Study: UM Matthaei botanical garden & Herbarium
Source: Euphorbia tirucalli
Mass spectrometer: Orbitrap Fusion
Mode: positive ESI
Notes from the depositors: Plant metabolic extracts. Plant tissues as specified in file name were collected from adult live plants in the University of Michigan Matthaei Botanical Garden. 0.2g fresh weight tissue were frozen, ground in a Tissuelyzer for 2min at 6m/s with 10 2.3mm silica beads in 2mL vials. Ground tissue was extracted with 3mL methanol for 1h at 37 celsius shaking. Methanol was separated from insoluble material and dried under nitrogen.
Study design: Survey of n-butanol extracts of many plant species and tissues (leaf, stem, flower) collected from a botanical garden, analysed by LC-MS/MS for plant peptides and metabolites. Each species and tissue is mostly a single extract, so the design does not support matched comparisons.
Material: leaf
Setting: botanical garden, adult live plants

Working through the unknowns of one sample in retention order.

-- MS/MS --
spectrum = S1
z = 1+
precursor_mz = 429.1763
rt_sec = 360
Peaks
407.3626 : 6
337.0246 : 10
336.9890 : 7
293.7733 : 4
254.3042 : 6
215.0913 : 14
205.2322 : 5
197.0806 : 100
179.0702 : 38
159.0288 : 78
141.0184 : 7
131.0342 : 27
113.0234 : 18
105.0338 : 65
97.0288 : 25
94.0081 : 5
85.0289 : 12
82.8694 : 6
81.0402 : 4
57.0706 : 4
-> Ion formula probably C20H29O10+. (p = 0.85)

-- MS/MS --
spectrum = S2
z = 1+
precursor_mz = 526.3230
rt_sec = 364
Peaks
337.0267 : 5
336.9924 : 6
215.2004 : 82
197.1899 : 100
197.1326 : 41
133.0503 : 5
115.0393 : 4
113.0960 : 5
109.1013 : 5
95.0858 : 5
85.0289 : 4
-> Ion formula probably C24H48NO11+. (p = 0.73).
Structure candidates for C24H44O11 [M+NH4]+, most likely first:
- 7% CC(O)CCC1C(C)CC(OC2OC(COC3OCC(O)(CO)C3O)C(O)C(O)C2O)CC1(C)C
- 6% CC(O)CCC1C(C)CC(OC2OC(COC3OCC(O)C(O)C3O)C(O)C(O)C2O)CC1(C)C
- 5% CC(CCC1C(C)CC(O)CC1(C)C)OC1OC(COC2OCC(O)(CO)C2O)C(O)C(O)C1O
- 3% CC(CCC1(O)C(C)CCCC1(C)C)OC1OC(COC2OCC(O)(CO)C2O)C(O)C(O)C1O (in silico)
- 79% none of these

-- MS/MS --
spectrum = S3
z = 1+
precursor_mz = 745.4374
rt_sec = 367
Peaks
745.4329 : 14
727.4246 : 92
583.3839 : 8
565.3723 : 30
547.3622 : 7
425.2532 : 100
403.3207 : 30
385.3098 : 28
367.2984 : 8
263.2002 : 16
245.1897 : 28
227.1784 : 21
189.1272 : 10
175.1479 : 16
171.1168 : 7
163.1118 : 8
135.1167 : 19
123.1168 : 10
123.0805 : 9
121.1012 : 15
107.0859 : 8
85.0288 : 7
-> Ion C38H65O14+, likely [M+H]+ of C38H64O14; structure open. (p = 0.77)
